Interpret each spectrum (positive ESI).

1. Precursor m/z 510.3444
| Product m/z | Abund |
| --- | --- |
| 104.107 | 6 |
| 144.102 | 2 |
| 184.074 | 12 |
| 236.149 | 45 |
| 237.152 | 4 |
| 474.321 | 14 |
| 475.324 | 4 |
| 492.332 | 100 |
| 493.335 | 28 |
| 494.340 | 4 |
C28H48NO7+; most likely C28H47NO7 as [M+H]+. No structure assigned. Confidence 0.75. RT = 1227 s.
Assigned peaks: 104.107 C5H14NO+; 184.074 C9H12O4+•; 236.149 C10H22NO5+; 474.321 C28H44NO5+ (loss of 2 H2O); 492.332 C28H46NO6+ (loss of H2O)

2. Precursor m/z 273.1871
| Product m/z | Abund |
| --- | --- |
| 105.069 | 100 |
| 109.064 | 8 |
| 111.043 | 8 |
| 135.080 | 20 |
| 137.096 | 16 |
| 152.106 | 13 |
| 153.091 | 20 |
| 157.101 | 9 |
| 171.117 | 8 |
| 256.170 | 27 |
Tentative composition C18H25O2+. Confidence 0.55. RT = 1220 s.
Assigned peaks: 105.069 C8H9+; 109.064 C7H9O+; 111.043 C6H7O2+; 135.080 C9H11O+; 137.096 C9H13O+; 153.091 C9H13O2+; 157.101 C12H13+; 171.117 C13H15+

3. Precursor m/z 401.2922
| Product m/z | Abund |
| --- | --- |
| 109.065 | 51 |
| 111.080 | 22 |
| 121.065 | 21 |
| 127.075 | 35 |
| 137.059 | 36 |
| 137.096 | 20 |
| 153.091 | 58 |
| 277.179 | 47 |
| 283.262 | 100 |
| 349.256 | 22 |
Tentative composition C22H41O6+. Confidence 0.61. RT = 1226 s.
Assigned peaks: 109.065 C7H9O+; 111.080 C7H11O+; 121.065 C8H9O+; 127.075 C7H11O2+; 137.059 C8H9O2+; 137.096 C9H13O+; 153.091 C9H13O2+; 283.262 C18H35O2+

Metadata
Source given for the study: freshwater phytoplankton environmental sample
MS platform: impact
Material: plankton net biomass from pond surface water
Method: C18 reversed-phase, ESI positive, Bruker Impact HD QTOF
Extract: 75% methanol in water
Setting: eutrophic fishpond
Project: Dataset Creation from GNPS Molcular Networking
